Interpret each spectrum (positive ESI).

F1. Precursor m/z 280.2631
54.9335 49
58.9329 89
65.8864 50
71.0490 174 C4H7O+
72.0807 246 C4H10N+
74.0963 154 C4H12N+
81.0698 137 C6H9+ loss of C12H25NO
91.0552 70
93.0698 71 C7H9+ loss of C11H25NO
95.0850 76 C7H11+ loss of C11H23NO
150.0257 90
280.2628 999 C18H34NO+ (precursor)
ID: Tentatively the lipid FA 18:2 amide (C18H33NO, [M+H]+). RT = 5.1 min

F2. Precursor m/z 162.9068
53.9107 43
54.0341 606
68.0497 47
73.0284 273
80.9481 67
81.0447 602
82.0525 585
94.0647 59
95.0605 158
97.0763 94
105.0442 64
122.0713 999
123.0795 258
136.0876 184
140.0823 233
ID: Unknown. RT = 9.1 min

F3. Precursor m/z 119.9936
58.0651 37
76.0214 417 C2H6NS+ loss of CS
88.0213 190 C3H6NS+ loss of S
99.9745 42
103.0542 113
119.9935 999 C3H6NS2+ (precursor)
ID: Ion C3H6NS2+, likely [M+H]+ of C3H5NS2; structure open. RT = 5.0 min

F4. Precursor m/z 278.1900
58.0655 53 C3H8N+
70.0210 50
79.9757 58
105.0698 401 C8H9+ loss of C12H15N
113.8696 65
117.0702 302 C9H9+ loss of C11H15N
155.0862 78 C12H11+ loss of C8H13N
191.0856 115 C15H11+ loss of C5H13N
203.0844 94
204.0949 64
205.1014 113 C16H13+ loss of C4H11N
218.1088 100 C17H14+•
233.1335 247
255.8813 124
278.1893 999 C20H24N+ (precursor)
ID: Tentative composition C20H24N+. The call may need more than this one scan. RT = 3.8 min

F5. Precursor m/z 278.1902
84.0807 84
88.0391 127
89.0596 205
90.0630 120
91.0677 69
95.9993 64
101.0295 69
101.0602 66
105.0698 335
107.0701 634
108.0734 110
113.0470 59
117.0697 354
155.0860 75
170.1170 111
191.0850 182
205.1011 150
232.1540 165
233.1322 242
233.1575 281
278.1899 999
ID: Tentative composition C20H24N+. RT = 4.9 min

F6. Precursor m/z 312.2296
98.9841 999 H4O4P+
124.0916 41
155.0465 153 C4H12O4P+ loss of C10H23N
162.1259 45
211.1089 166 C8H20O4P+ loss of C6H15N
267.1706 82
ID: Ion C14H35NO4P+, likely [M+NH4]+ of C14H31O4P; structure open. Class: Organic phosphoric acids and derivatives. RT = 7.4 min.
Candidates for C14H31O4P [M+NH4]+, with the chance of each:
  dibutyl hexyl phosphate, CCCCCCOP(=O)(OCCCC)OCCCC 11%
  butyl ethyl octyl phosphate, CCCCCCCCOP(=O)(OCC)OCCCC 4%
  other 85%

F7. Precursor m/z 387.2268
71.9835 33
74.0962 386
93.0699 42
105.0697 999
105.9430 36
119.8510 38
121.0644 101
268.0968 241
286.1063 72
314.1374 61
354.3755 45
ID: Ranked ion formulas (unconfirmed): C22H31N2O4+, score 0.41. Small ions: 121.0644 C8H9O+, 105.0697 C8H9+, 74.0962 C4H12N+. RT = 6.5 min

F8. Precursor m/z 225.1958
55.0544 79 C4H7+ loss of C9H18N2O
58.0654 101 C3H8N+ loss of C10H17NO
61.0397 237
79.0538 101 C6H7+ loss of C7H18N2O
80.0575 72
83.0853 139 C6H11+ loss of C7H14N2O
91.0636 53
92.0576 77
93.0697 230 C7H9+ loss of C6H16N2O
94.0732 267
117.9795 94
122.0681 81
143.1176 455 C7H15N2O+ loss of C6H10
161.9693 52
165.0541 113
166.0577 166
183.1482 52 C10H19N2O+ loss of C3H6
186.1776 52
201.9738 64
213.8147 52
225.1955 999 C13H25N2O+ (precursor)
ID: [M+H]+ of C13H24N2O; probably Dicyclohexylurea, O=C(NC1CCCCC1)NC1CCCCC1 or a near isomer. RT = 4.8 min.
Candidates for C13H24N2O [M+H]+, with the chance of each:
  Dicyclohexylurea, O=C(NC1CCCCC1)NC1CCCCC1 47%
  other 53%

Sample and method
Mass spectrometer: Q Exactive
Study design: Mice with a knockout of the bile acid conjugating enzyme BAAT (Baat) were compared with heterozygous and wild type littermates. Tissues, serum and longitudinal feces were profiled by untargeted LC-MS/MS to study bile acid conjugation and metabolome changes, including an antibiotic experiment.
Run type: blank
Study: BAAT knockout mouse metabolome
